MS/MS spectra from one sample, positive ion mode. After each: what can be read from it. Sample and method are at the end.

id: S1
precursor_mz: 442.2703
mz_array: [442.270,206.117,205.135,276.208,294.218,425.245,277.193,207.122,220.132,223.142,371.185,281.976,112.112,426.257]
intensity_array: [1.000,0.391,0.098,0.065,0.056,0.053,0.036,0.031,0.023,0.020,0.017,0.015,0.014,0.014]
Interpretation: Ion C25H36N3O4+, likely [M+H]+ of C25H35N3O4; structure open. Class: Phenols. Confidence 0.84. It comes off at 154 s.
Peak assignments: 205.135 C12H17N2O+; 206.117 C12H16NO2+; 223.142 C12H19N2O2+; 276.208 C16H26N3O+; 294.218 C16H28N3O2+; 425.245 C25H33N2O4+; 442.270 C25H36N3O4+ precursor
Chance of each structure for C25H35N3O4 [M+H]+: NCCCCN(CCCNC(=O)CCc1ccc(O)cc1)C(=O)CCc1ccc(O)cc1 (in silico): 0.11; O=C(CCc1ccc(O)cc1)NCCCCNCCCNC(=O)CCc1ccc(O)cc1 (in silico): 0.05; other: 0.84

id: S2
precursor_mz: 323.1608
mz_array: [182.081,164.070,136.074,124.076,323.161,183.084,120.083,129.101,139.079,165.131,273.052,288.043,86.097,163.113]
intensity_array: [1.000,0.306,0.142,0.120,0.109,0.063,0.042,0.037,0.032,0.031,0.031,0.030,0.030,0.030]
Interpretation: Ion formula probably C16H23N2O5+. Confidence 0.51. It comes off at 158 s.
Peak assignments: 124.076 C7H10NO+; 136.074 C8H10NO+; 164.070 C9H10NO2+; 182.081 C9H12NO3+; 323.161 C16H23N2O5+ precursor

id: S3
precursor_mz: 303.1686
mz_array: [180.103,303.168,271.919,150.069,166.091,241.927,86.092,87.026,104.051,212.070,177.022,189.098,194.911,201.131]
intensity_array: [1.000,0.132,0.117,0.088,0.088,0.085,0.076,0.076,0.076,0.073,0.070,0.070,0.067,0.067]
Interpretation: Ion C17H23N2O3+, likely [M+H]+ of C17H22N2O3; structure open. A better scan would help confirm this. Confidence 0.76. It comes off at 159 s.
Peak assignments: 104.051 C7H6N+; 180.103 C10H14NO2+; 303.168 C17H23N2O3+ precursor

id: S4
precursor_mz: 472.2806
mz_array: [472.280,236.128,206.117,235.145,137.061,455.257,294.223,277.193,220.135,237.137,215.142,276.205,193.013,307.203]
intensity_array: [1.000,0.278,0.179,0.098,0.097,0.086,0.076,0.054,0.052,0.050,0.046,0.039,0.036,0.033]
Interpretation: Ion formula probably C26H38N3O5+. A better scan would help confirm this. Confidence 0.72. It comes off at 160 s.
Peak assignments: 137.061 C8H9O2+; 193.013 C9H5O5+; 206.117 C12H16NO2+; 220.135 C13H18NO2+; 235.145 C13H19N2O2+; 236.128 C13H18NO3+; 237.137 C16H17N2+; 276.205 C16H26N3O+; 294.223 C21H28N+; 455.257 C26H35N2O5+; 472.280 C26H38N3O5+ precursor

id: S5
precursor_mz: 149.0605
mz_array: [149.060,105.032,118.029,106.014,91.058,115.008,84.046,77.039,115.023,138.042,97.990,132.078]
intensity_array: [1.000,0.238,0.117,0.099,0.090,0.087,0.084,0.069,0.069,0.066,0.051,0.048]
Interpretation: Ion C9H9O2+, likely [M+H]+ of C9H8O2; structure open. It comes off at 161 s.

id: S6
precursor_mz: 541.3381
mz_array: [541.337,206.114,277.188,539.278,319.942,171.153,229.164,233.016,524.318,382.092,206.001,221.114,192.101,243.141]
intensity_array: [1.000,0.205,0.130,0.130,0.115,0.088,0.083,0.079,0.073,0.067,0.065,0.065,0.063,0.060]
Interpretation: Ion formula probably C30H45N4O5+. A better scan would help confirm this. It comes off at 163 s.

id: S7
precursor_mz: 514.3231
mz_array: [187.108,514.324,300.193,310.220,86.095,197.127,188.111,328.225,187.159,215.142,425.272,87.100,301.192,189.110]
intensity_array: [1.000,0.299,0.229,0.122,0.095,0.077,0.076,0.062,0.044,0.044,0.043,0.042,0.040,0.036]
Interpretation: Ion C24H44N5O7+, likely [M+H]+ of C24H43N5O7; structure open. Confidence 0.75. It comes off at 165 s.
Peak assignments: 86.095 C5H12N+; 187.108 C8H15N2O3+; 300.193 C14H26N3O4+; 425.272 C21H37N4O5+; 514.324 C24H44N5O7+ precursor

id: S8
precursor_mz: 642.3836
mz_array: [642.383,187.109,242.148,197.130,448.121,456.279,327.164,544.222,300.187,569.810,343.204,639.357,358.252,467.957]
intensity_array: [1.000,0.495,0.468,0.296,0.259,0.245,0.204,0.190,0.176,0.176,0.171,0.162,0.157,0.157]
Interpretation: Ion C29H52N7O9+, likely [M+H]+ of C29H51N7O9; structure open. A better scan would help confirm this. Confidence 0.80. It comes off at 170 s.
Peak assignments: 187.109 C8H15N2O3+; 197.130 C10H17N2O2+; 300.187 C9H26N5O6+; 642.383 C29H52N7O9+ precursor

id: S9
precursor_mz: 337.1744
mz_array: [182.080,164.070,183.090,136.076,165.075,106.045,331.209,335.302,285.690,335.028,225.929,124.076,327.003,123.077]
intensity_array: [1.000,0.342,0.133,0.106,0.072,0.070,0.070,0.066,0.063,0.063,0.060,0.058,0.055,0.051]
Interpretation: Ion formula probably C17H25N2O5+. A better scan would help confirm this. Confidence 0.74. It comes off at 177 s.
Peak assignments: 123.077 C3H11N2O3+; 124.076 C7H10NO+; 136.076 C8H10NO+; 164.070 C9H10NO2+; 182.080 C9H12NO3+

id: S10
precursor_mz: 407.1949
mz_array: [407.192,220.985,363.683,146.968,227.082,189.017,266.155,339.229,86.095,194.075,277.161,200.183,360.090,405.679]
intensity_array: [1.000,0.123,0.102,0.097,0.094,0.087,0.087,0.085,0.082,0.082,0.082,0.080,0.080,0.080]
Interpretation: Ion C22H28N2NaO4+, likely [M+Na]+ of C22H28N2O4; structure open. Another ion of the same compound would help confirm this. Confidence 0.73. It comes off at 180 s.
Peak assignments: 86.095 C5H12N+; 277.161 C20H21O+; 407.192 C22H28N2NaO4+ precursor

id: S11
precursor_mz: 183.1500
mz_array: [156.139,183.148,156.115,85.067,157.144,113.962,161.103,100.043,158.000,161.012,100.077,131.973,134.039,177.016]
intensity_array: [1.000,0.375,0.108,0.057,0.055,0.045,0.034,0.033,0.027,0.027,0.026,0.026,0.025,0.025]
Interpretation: Ion C10H19N2O+, likely [M+H]+ of C10H18N2O; structure open. A better scan would help confirm this. Confidence 0.81. It comes off at 184 s.
Peak assignments: 156.139 C9H18NO+; 183.148 C10H19N2O+ precursor

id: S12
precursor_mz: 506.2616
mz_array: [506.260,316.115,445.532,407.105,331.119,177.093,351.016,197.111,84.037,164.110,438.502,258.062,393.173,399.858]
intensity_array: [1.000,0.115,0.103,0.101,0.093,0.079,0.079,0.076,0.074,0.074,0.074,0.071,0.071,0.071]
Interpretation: Ion C27H37N3NaO5+, likely [M+Na]+ of C27H37N3O5; structure open. Another ion of the same compound would help confirm this. Confidence 0.73. It comes off at 187 s.
Peak assignments: 177.093 C11H13O2+; 197.111 C6H17N2O5+; 258.062 C14H9N3NaO+; 393.173 C24H25O5+; 506.260 C27H37N3NaO5+ precursor

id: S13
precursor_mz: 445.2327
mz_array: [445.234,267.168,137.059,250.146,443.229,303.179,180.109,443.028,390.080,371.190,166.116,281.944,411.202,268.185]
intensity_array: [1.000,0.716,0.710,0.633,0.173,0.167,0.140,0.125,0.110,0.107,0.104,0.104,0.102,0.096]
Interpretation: Ion formula probably C24H33N2O6+. Confidence 0.53. It comes off at 189 s.
Peak assignments: 137.059 C8H9O2+; 250.146 C14H20NO3+; 303.179 C15H27O6+; 371.190 C22H27O5+; 445.234 C24H33N2O6+ precursor
Chance of each structure for C24H32N2O6 [M+H]+: JBIR-94, COc1cc(CCC(=O)NCCCCNC(=O)CCc2ccc(O)c(OC)c2)ccc1O: 0.39; other: 0.61

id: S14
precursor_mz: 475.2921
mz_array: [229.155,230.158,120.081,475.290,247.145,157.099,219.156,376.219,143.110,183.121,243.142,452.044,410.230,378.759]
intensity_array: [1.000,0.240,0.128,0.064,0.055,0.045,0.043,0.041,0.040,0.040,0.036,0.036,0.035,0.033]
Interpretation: Ion formula probably C25H39N4O5+. A better scan would help confirm this. Confidence 0.74. It comes off at 190 s.
Peak assignments: 120.081 C8H10N+; 157.099 C7H13N2O2+; 229.155 C11H21N2O3+; 247.145 C14H19N2O2+; 376.219 C20H30N3O4+; 475.290 C25H39N4O5+ precursor

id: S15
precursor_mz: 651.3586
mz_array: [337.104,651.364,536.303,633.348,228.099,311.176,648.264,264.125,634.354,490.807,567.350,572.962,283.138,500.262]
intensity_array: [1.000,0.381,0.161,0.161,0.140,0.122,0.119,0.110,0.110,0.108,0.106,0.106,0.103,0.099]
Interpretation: Ion C32H51N4O10+, likely [M+H]+ of C32H50N4O10; structure open. A better scan would help confirm this. Confidence 0.78. It comes off at 193 s.
Peak assignments: 228.099 C9H14N3O4+; 264.125 C14H18NO4+; 633.348 C32H49N4O9+; 651.364 C32H51N4O10+ precursor
Chance of each structure for C32H50N4O10 [M+H]+: CC(C)CC(NC(=O)C(Cc1ccccc1)NCC(=O)C(O)C(O)C(O)CO)C(=O)NC(CC(C)C)C(=O)N1CCCC1C(=O)O (in silico): 0.13; other: 0.87

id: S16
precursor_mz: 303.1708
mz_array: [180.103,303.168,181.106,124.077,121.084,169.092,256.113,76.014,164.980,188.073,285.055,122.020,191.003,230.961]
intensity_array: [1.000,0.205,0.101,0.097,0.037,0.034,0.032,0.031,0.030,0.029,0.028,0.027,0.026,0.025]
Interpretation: Ion formula probably C17H23N2O3+. Confidence 0.53. It comes off at 195 s.
Peak assignments: 124.077 C7H10NO+; 180.103 C10H14NO2+; 303.168 C17H23N2O3+ precursor

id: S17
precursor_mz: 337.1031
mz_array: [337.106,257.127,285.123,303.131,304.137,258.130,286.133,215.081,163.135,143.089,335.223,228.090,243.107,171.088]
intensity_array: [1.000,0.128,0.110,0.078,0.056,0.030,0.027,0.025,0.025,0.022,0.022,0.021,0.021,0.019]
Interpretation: Ion formula probably C18H18NaO5+. Another ion of the same compound would help confirm this. It comes off at 198 s.

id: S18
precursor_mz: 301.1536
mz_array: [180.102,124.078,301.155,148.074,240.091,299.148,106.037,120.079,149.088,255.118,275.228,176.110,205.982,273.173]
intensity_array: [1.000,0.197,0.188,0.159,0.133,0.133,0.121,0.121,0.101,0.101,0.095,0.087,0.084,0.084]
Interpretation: Ion C17H21N2O3+, likely [M+H]+ of C17H20N2O3; structure open. A better scan would help confirm this. Confidence 0.74. It comes off at 200 s.
Peak assignments: 120.079 C8H10N+; 148.074 C9H10NO+; 180.102 C10H14NO2+

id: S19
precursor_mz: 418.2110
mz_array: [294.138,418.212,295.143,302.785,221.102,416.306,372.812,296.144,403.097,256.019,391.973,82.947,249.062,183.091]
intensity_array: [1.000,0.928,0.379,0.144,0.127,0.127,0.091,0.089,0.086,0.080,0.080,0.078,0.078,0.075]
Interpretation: Ion formula probably C25H28N3O3+. A better scan would help confirm this. Confidence 0.76. It comes off at 204 s.
Peak assignments: 183.091 C12H11N2+; 418.212 C25H28N3O3+ precursor
Chance of each structure: Milveterol, O=CNc1cc(C(O)CNCCc2ccc(NCC(O)c3ccccc3)cc2)ccc1O as [M+H-H2O]+: 0.09; CCc1cc(C(=O)OOCc2ccccc2)c(C)nc1-c1ccc2c(ccn2C)c1 as [M+NH4]+: 0.03; other: 0.88

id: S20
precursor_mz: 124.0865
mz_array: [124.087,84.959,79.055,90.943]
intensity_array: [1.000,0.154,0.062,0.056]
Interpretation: Ion formula probably C6H10N3+. A better scan would help confirm this. It comes off at 205 s.

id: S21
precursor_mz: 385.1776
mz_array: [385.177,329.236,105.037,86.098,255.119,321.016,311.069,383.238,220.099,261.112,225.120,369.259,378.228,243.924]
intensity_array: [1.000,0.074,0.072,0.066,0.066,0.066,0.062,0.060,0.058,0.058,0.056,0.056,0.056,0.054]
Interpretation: Ion formula probably C21H25N2O5+. A better scan would help confirm this. It comes off at 208 s.

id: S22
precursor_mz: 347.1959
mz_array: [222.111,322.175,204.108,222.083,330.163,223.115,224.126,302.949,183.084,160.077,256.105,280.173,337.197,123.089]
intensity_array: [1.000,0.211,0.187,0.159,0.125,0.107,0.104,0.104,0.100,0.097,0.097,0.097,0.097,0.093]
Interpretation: Ion C19H27N2O4+, likely [M+H]+ of C19H26N2O4; structure open. A better scan would help confirm this. Confidence 0.73. It comes off at 209 s.
Peak assignments: 160.077 C10H10NO+; 222.111 C12H16NO3+; 224.126 C12H18NO3+

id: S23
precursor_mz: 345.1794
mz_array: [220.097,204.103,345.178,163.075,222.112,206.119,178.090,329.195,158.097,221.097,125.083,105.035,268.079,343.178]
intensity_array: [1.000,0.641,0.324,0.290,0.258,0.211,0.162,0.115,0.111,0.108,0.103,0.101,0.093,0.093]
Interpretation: Ion formula probably C19H25N2O4+. Confidence 0.76. It comes off at 216 s.
Peak assignments: 158.097 C11H12N+; 163.075 C10H11O2+; 204.103 C12H14NO2+; 206.119 C12H16NO2+; 220.097 C12H14NO3+; 221.097 C16H13O+; 222.112 C12H16NO3+; 345.178 C19H25N2O4+ precursor

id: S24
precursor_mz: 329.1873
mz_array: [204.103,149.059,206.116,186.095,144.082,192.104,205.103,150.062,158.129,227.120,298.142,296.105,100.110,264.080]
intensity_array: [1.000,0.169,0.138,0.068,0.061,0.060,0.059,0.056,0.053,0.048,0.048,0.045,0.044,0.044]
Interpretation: Ion formula probably C19H25N2O3+. A better scan would help confirm this. Confidence 0.74. It comes off at 218 s.
Peak assignments: 100.110 C6H14N+; 144.082 C10H10N+; 149.059 C9H9O2+; 192.104 C11H14NO2+; 204.103 C12H14NO2+; 205.103 C16H13+; 206.116 C12H16NO2+; 227.120 C14H15N2O+; 298.142 C18H20NO3+

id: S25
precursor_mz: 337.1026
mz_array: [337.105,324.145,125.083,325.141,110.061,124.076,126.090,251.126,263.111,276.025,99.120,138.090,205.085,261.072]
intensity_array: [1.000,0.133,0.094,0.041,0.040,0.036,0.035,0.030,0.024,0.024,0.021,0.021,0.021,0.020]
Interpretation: Composition C18H18NaO5+; not identified further. Another ion of the same compound would help confirm this. It comes off at 220 s.

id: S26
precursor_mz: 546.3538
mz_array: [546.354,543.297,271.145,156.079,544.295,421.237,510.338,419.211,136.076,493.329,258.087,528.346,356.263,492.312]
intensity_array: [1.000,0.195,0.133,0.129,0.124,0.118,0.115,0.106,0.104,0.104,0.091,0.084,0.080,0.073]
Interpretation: Composition C30H48N3O6+; not identified further. A better scan would help confirm this. Confidence 0.96. It comes off at 225 s.
Peak assignments: 136.076 C8H10NO+; 258.087 C13H12N3O3+; 271.145 C16H19N2O2+; 492.312 C26H42N3O6+; 493.329 C27H45N2O6+; 510.338 C30H44N3O4+; 528.346 C30H46N3O5+; 546.354 C30H48N3O6+ precursor

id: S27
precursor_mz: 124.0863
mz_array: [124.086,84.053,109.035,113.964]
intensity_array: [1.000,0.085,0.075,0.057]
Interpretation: Ion formula probably C6H10N3+. A better scan would help confirm this. It comes off at 227 s.

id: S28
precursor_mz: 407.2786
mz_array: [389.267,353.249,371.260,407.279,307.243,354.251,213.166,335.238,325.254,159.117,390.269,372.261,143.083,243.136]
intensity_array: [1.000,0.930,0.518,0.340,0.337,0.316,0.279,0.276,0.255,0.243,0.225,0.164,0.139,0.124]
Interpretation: Tentatively 3-alpha-7-beta-12-keto, CC(CCC(=O)O)C1CCC2C3C(O)CC4CC(O)CCC4(C)C3CC(=O)C12C (C24H38O5, [M+H]+). Class: Steroids and steroid derivatives. Confidence 0.55. It comes off at 227 s.
Peak assignments: 159.117 C12H15+; 213.166 C16H21+; 307.243 C23H31+; 325.254 C23H33O+; 335.238 C24H31O+; 353.249 C24H33O2+; 371.260 C24H35O3+; 389.267 C24H37O4+; 407.279 C24H39O5+ precursor
Chance of each structure for C24H38O5 [M+H]+: 3-alpha-7-beta-12-keto, CC(CCC(=O)O)C1CCC2C3C(O)CC4CC(O)CCC4(C)C3CC(=O)C12C: 0.55; 3alpha,12beta-Dihydroxy-11-oxo-5beta-cholan-24-oic Acid, CC(CCC(=O)O)C1CCC2C3CCC4CC(O)CCC4(C)C3C(=O)C(O)C12C: 0.05; CC(CCC(=O)O)C1CC(=O)C2C3CCC4CC(O)CCC4(C)C3CC(O)C12C: 0.04; other: 0.36

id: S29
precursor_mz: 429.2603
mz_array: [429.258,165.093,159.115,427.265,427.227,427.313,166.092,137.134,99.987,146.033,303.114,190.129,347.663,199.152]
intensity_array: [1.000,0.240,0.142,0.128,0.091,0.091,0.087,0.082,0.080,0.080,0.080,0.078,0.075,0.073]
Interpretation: Composition C24H38NaO5+; not identified further. Another ion of the same compound would help confirm this. It comes off at 227 s.

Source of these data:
Organism: Homo sapiens
Instrument: impact
Preparation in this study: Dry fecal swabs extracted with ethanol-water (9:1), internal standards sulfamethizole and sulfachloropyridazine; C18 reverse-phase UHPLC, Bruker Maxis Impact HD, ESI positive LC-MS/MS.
Extract: ethanol-water (9:1)
Clinical group: healthy
Method: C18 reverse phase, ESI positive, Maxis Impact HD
Material: feces
Time: day 6
Dataset: Malawi Legume Study
Repository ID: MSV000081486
